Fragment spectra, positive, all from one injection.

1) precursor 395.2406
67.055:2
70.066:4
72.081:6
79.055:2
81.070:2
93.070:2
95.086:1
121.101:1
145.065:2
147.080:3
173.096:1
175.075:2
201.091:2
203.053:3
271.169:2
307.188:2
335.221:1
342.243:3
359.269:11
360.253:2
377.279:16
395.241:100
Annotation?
By mass alone: 121.101 C9H13+, 95.086 C7H11+, 93.070 C7H9+, 81.070 C6H9+, 79.055 C6H7+, 72.081 C4H10N+, 70.066 C4H8N+, 67.055 C5H7+. No formula scored well. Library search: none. The spectrum may be mixed. RT 5.9 min. Collision energy 40.

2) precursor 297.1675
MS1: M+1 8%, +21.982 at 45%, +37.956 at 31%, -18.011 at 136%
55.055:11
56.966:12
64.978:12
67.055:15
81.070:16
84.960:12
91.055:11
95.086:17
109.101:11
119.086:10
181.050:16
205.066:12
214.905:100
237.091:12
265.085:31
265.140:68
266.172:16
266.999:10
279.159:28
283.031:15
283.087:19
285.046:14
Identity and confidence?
Mass differences fit H2O to 279.159. By mass alone: 119.086 C9H11+, 109.101 C8H13+, 95.086 C7H11+, 91.055 C7H7+, 81.070 C6H9+, 67.055 C5H7+, 55.055 C4H7+. No formula scored well. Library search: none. RT 5.9 min. Collision energy 40.

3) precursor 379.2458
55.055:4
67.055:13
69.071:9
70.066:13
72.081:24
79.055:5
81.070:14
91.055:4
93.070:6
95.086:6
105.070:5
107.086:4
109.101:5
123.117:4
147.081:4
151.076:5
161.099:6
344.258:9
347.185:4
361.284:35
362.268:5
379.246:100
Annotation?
By mass alone: 95.086 C7H11+, 93.070 C7H9+, 81.070 C6H9+, 79.055 C6H7+, 72.081 C4H10N+, 70.066 C4H8N+, 69.071 C5H9+, 67.055 C5H7+. No formula scored well. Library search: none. The spectrum may be mixed. RT 5.9 min. Collision energy 40.

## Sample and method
Organism: Triticum aestivum
Mass spectrometer: Thermo Q Exactive HF-X Orbitrap
Run details: strain: Zhoumai 22; extract: 80% methanol; method: positive polarity, C18; material: grain; chromatography: Reversed phase; Thermo Hypersil GOLD C18 (100 x 2.1mm, 1.9um); sample source: wheat grains
Title: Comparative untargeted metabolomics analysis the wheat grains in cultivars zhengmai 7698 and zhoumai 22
